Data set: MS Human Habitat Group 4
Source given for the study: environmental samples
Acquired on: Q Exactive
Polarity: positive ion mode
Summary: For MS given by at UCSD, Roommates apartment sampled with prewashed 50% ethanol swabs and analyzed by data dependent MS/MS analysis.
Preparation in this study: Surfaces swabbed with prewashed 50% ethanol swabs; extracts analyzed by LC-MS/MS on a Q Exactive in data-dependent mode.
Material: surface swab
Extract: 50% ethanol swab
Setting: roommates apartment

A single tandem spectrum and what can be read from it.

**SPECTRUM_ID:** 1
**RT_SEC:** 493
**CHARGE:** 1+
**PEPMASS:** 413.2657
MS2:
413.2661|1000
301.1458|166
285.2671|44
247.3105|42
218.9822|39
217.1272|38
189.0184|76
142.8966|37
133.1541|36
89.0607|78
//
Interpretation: Composition C24H38NaO4+; not identified further.
